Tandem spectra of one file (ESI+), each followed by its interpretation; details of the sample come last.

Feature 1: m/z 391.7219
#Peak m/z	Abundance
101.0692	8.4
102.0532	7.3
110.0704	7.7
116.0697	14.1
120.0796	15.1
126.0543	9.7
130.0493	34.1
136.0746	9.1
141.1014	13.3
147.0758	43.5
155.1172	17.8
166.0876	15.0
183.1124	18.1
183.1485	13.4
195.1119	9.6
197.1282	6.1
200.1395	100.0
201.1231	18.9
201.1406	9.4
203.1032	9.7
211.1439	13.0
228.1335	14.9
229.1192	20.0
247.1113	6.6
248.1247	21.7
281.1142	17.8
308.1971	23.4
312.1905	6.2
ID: Fragments with one fitting formula: 116.0697 C5H10NO2+, 102.0532 C4H8NO2+, 101.0692 C4H9N2O+. No confident formula. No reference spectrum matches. tR 283 s.

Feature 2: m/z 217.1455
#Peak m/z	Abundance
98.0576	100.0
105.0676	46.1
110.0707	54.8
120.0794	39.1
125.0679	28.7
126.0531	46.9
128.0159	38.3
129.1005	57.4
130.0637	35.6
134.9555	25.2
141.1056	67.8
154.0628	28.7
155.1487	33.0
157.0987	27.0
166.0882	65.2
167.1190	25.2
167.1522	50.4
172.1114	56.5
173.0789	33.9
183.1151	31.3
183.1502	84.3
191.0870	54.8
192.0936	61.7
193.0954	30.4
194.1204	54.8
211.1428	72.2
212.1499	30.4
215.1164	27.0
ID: No confident formula. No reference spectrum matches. tR 293 s.

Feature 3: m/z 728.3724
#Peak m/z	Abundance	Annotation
116.0698	4.3	C5H10NO2+
129.1008	5.5
155.0810	25.0	C7H11N2O2+
183.1497	5.9
187.1068	5.3	C8H15N2O3+
212.1027	18.7	C9H14N3O3+
215.1400	5.6
229.1549	25.0
230.1131	8.4
231.1693	6.4	C11H23N2O3+
243.1340	6.5
244.1302	8.2
245.1160	4.7
256.1299	5.9
284.1243	79.9
285.1262	9.3
286.1764	6.3
369.2124	16.9
397.2085	35.4
398.2112	9.6
440.2515	13.2
496.2763	4.5
497.2732	6.9
514.2867	100.0
515.2904	27.0
516.2908	5.5
611.3018	6.9
728.3796	13.5
ID: Best ion formula, uncertain: C32H54N7O12+. tR 298 s.

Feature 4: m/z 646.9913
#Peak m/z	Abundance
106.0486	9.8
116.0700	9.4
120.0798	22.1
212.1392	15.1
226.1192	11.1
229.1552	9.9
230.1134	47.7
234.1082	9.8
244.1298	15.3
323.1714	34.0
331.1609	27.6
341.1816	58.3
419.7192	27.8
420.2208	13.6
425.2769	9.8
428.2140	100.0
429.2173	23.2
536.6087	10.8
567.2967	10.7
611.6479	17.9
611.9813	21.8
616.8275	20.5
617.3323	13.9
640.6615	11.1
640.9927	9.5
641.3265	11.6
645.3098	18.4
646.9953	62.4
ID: Fragments with one fitting formula: 116.0700 C5H10NO2+, 106.0486 C3H8NO3+. No confident formula. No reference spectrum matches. tR 324 s.

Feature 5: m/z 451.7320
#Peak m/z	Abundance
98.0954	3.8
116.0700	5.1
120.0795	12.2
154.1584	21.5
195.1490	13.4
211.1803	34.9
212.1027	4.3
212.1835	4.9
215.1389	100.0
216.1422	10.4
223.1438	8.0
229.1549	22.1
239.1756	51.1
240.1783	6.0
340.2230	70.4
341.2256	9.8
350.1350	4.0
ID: Fragments with one fitting formula: 154.1584 C10H20N+, 116.0700 C5H10NO2+. No confident formula. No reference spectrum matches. tR 328 s.

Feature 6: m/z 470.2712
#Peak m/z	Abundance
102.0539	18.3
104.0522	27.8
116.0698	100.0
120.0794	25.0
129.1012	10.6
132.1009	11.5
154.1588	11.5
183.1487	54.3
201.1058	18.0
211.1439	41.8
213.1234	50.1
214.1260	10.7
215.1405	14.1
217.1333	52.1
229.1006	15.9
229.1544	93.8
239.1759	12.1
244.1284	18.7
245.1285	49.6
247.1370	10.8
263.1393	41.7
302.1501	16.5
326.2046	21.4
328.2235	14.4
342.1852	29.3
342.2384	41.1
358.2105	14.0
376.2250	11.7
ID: Fragments with one fitting formula: 154.1588 C10H20N+, 116.0698 C5H10NO2+, 102.0539 C4H8NO2+. No confident formula. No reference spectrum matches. tR 330 s.

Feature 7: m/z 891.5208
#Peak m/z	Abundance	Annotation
101.0700	5.6	C4H9N2O+
120.0809	4.3
127.0858	5.4	C6H11N2O+
155.0812	19.3	C7H11N2O2+
183.1489	6.3
211.1429	7.5	C11H19N2O2+
215.1383	4.5	C10H19N2O3+
226.1192	10.1
229.1547	100.0
230.1570	12.4
244.1292	4.8
302.1481	7.4
326.2074	58.4
327.2101	11.2
339.2009	4.6
340.1615	12.4
341.1771	4.0
376.2230	6.1
425.2513	8.6
453.2454	28.0
454.2475	6.1
530.2971	38.5
531.3004	14.0
538.3346	13.7
539.3352	4.7
566.3293	46.4
567.3319	12.7
891.5218	28.5	C42H71N10O11+ (precursor)
ID: [M+H]+ of C42H70N10O11; a weak lead is CCC(C)C(NC(=O)C(CC(N)=O)NC(=O)C(CCC(N)=O)NC(=O)C1CCCN1C(=O)C(N)CC(C)C)C(=O)N1CCCC1C(=O)N1CCCC1C(=O)NC(CC(C)C)C(=O)O or something close to it. tR 334 s.
Ranked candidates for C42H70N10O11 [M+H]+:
  CCC(C)C(NC(=O)C(CC(N)=O)NC(=O)C(CCC(N)=O)NC(=O)C1CCCN1C(=O)C(N)CC(C)C)C(=O)N1CCCC1C(=O)N1CCCC1C(=O)NC(CC(C)C)C(=O)O 13%
  not listed 87%

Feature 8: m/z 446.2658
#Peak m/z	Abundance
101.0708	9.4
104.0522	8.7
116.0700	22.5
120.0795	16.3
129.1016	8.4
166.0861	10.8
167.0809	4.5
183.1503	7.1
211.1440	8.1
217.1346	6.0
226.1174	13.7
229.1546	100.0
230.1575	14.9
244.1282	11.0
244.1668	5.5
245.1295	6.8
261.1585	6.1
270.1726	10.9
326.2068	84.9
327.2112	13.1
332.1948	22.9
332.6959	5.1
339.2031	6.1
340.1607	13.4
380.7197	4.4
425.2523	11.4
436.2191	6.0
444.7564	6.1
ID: Fragments with one fitting formula: 116.0700 C5H10NO2+, 101.0708 C4H9N2O+. No confident formula. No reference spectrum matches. tR 335 s.

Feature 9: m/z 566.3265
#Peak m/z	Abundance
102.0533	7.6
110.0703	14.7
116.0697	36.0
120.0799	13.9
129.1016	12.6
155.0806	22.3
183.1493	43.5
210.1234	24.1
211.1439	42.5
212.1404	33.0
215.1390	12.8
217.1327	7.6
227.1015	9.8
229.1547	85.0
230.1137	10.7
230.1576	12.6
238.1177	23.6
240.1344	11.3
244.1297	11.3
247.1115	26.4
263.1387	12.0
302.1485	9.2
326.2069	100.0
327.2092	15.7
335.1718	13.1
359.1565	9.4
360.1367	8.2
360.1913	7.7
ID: Fragments with one fitting formula: 116.0697 C5H10NO2+, 102.0533 C4H8NO2+. No confident formula. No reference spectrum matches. tR 336 s.

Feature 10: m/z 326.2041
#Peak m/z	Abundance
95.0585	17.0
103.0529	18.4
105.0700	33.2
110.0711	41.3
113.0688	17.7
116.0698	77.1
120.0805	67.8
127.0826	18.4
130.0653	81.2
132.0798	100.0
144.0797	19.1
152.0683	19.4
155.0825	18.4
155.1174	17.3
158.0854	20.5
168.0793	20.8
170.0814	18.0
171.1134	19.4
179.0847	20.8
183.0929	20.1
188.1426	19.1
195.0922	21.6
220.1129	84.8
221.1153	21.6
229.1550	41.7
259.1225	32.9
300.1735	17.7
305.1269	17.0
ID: Fragments with one fitting formula: 116.0698 C5H10NO2+. Candidate ion formulas, none certain: C16H28N3O4+ (score 0.17, explains 76%). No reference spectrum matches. tR 336 s.

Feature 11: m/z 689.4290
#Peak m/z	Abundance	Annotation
110.0703	29.9	C5H8N3+
116.0700	4.4	C5H10NO2+
120.0796	5.7
138.0651	3.4
155.0805	5.6	C7H11N2O2+
178.1335	4.3	C10H16N3+
183.1491	15.0
211.1440	13.7	C11H19N2O2+
223.1551	31.7
224.1583	4.3
229.1543	100.0
230.1145	3.1
230.1585	12.0
244.1287	5.2
245.1255	3.1
251.1501	43.2
252.1535	5.3
326.2066	4.8
360.1927	3.2
392.2187	5.5
428.2138	4.0
439.2914	25.1
440.2946	5.8
461.2867	14.9
462.2900	4.8
689.4328	42.4	C34H57N8O7+ (precursor)
ID: [M+H]+ of C34H56N8O7; a weak lead is CC(C)CC(NC(=O)C1CCCN1C(=O)C(CC(C)C)NC(=O)C1CCCN1C(=O)C(CC(C)C)NC(=O)C(N)Cc1cnc[nH]1)C(=O)O or something close to it. tR 339 s.
Ranked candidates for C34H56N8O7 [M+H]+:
  CC(C)CC(NC(=O)C1CCCN1C(=O)C(CC(C)C)NC(=O)C1CCCN1C(=O)C(CC(C)C)NC(=O)C(N)Cc1cnc[nH]1)C(=O)O 31%
  CC(C)CC(N)C(=O)NC(Cc1cnc[nH]1)C(=O)NC(CC(C)C)C(=O)N1CCCC1C(=O)NC(CC(C)C)C(=O)N1CCCC1C(=O)O 4%
  not listed 65%

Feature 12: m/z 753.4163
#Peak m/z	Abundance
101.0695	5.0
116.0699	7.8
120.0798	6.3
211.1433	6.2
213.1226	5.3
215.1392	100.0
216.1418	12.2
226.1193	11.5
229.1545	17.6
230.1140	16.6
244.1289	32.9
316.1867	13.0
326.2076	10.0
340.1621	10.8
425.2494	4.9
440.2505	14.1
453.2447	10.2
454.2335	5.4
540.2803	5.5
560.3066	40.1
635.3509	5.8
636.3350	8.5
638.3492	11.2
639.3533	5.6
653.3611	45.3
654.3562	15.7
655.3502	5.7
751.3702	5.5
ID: Fragments with one fitting formula: 116.0699 C5H10NO2+. No confident formula. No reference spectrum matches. tR 344 s.

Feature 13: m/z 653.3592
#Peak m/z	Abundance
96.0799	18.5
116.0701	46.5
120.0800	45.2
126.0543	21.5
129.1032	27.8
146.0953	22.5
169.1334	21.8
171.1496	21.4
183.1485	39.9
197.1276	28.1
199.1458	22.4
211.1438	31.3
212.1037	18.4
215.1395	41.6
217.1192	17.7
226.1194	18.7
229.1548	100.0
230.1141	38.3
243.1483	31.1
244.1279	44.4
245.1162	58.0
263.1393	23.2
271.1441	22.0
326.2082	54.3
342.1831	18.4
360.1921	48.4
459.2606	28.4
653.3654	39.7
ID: Fragments with one fitting formula: 116.0701 C5H10NO2+. No confident formula. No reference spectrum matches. tR 346 s.

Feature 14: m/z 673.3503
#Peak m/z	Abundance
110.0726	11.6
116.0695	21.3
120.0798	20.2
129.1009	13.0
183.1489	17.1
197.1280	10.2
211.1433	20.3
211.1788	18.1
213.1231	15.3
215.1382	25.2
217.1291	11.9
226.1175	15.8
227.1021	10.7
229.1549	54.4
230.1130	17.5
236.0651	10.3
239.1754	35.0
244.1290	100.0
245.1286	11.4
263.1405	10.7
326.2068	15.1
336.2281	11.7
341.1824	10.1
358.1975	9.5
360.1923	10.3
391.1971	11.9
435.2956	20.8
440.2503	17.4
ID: Fragments with one fitting formula: 116.0695 C5H10NO2+. No confident formula. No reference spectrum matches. tR 347 s.

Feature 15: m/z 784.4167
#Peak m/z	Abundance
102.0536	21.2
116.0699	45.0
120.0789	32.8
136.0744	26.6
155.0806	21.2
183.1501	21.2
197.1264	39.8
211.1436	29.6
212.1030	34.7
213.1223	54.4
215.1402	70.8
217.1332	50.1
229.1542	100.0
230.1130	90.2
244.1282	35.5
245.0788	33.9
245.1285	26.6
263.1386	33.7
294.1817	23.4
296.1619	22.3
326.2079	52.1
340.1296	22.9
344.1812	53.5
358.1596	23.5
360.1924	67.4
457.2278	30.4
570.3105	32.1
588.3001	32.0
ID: Fragments with one fitting formula: 116.0699 C5H10NO2+, 102.0536 C4H8NO2+. No confident formula. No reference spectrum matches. tR 356 s.

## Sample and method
Organism or sample type: Photorhabdus or Xenorhabdus
MS platform: impact
Preparation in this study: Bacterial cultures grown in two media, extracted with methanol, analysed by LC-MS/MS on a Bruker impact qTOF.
Method: Bruker impact qTOF LC-MS/MS
Material: bacterial culture extract
Extract: methanol
Project: PhotoXeno Thai screen
Repository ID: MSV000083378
